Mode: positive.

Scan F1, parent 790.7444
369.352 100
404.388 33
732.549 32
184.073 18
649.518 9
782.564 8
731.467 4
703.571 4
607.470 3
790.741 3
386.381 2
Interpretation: Tentative composition C54H96NO2+. (p = 0.58). tR 6.0 min.
Peak assignments: m/z 369.352 C27H45+; m/z 404.388 C27H50NO+; m/z 790.741 C54H96NO2+ precursor

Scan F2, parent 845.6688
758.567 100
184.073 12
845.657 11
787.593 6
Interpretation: Tentative composition C47H94N2O8P+. tR 6.4 min.
Peak assignments: m/z 184.073 C5H15NO4P+; m/z 758.567 C42H81NO8P+ (loss of C5H13N); m/z 787.593 C43H84N2O8P+ (loss of C4H10)

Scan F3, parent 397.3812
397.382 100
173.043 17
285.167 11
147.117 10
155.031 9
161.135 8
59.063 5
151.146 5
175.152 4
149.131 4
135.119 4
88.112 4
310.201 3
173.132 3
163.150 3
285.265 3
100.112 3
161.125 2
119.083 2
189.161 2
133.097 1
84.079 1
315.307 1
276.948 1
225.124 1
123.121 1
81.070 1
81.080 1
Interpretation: By mass alone: 173.132 C13H17+, 147.117 C11H15+, 133.097 C5H13N2O2+, 100.112 C6H14N+, 88.112 C5H14N+. tR 4.7 min.

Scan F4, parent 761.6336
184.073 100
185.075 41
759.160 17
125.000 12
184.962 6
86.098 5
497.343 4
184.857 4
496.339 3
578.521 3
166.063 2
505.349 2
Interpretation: Tentative composition C42H87N3O6P+. The selected precursor is its M+1 isotope peak. (p = 0.52). tR 6.8 min.

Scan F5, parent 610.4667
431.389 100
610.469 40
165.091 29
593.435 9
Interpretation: Tentatively Cc1c(C)c2c(c(C)c1OC1OC(CO)C(O)C(O)C1O)CCC(C)(CCCC(C)CCCC(C)CCCC(C)C)O2 or a related isomer (C35H60O7, [M+NH4]+). Likely class: Prenol lipids. (p = 0.68). tR 4.9 min.
Structure candidates for C35H60O7 [M+NH4]+, most likely first: Cc1c(C)c2c(c(C)c1OC1OC(CO)C(O)C(O)C1O)CCC(C)(CCCC(C)CCCC(C)CCCC(C)C)O2 (0.68); Cc1c(C)c2c(c(C)c1OC1OC(C(O)CO)C(O)C1O)CCC(C)(CCCC(C)CCCC(C)CCCC(C)C)O2 (0.05); not listed (0.27)
Peak assignments: m/z 165.091 C10H13O2+; m/z 431.389 C29H51O2+; m/z 610.469 C35H64NO7+ precursor

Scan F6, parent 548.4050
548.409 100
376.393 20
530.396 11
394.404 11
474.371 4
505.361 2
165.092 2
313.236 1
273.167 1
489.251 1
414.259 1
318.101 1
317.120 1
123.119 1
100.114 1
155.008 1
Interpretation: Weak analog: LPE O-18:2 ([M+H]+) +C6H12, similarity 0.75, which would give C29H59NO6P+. Mass differences fit H2O to 530.396. tR 4.8 min.

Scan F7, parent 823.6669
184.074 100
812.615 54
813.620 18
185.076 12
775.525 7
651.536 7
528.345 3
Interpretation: Likely the lipid SM 43:4;O2 (C48H91N2O6P, [M+H]+). (p = 0.79). tR 7.2 min.
Peak assignments: m/z 184.074 C5H15NO4P+

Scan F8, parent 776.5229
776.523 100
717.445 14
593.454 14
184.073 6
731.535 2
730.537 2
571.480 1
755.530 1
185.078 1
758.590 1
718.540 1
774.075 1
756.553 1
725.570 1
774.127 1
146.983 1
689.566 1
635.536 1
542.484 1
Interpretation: A weak lead: PC 34:4, C42H76NO8P, [M+Na]+. (p = 0.50). tR 5.7 min.
Peak assignments: m/z 146.983 C2H5NaO4P+; m/z 717.445 C39H67NaO8P+ (loss of C3H9N); m/z 776.523 C42H76NNaO8P+ precursor

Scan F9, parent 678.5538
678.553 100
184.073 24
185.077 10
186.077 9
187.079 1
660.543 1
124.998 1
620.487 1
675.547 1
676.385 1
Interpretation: Ranked ion formulas (unconfirmed): C36H77N3O6P+ (score 0.52, explains 84%). If right, neutral C36H76N3O6P, [M+H]+. If C36H77N3O6P+: fragment formulas: 660.543 C36H75N3O5P+, 184.073 C5H15NO4P+. tR 5.1 min.

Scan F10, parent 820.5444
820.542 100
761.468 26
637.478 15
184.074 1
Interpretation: Tentative composition C44H80NNaO9P+. Another ion of the same compound would help confirm this. tR 4.8 min.

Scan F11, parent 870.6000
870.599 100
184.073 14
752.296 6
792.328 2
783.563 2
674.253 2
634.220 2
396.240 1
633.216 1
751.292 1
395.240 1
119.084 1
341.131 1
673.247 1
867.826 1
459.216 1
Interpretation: Tentative composition C51H85NO8P+. tR 5.7 min.

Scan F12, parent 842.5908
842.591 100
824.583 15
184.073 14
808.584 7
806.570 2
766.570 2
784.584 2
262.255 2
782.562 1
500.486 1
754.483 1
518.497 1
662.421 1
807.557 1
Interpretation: Mass differences fit H2O to 824.583, 2 H2O to 806.570. tR 5.3 min.

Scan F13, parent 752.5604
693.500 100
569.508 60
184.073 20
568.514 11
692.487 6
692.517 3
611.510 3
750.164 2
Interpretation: Tentative composition C43H79NO7P+. tR 6.0 min.

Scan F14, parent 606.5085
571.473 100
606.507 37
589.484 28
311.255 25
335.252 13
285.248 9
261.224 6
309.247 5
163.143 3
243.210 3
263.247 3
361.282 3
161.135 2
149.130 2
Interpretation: Tentative composition C37H68NO5+. tR 6.8 min.
Peak assignments: m/z 571.473 C37H63O4+ (loss of H2O + NH3); m/z 589.484 C37H65O5+ (loss of NH3); m/z 606.507 C37H68NO5+ precursor

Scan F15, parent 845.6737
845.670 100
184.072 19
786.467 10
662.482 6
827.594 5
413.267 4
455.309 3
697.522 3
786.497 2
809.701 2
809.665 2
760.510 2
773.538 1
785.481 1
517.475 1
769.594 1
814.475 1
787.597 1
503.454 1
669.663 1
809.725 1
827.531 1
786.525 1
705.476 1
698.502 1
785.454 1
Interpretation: Tentative composition C47H94N2O8P+. tR 5.0 min.

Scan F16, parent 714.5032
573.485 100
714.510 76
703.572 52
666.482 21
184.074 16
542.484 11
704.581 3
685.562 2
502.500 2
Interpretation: Tentative composition C39H73NO8P+. A better scan would help confirm this. tR 5.8 min.

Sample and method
Study design: Lipidomics of plasma, kidney, sciatic nerve and retina from control (db/m) and diabetic (db/db) mice. The study compares diabetic with control animals within each tissue to look at microvascular complications.
Run type: pooled QC
Study: Metabolomics Workbench ST000672 - GNPS - Diabetic Microvascular Plasma/Tissue Comparison (part II)
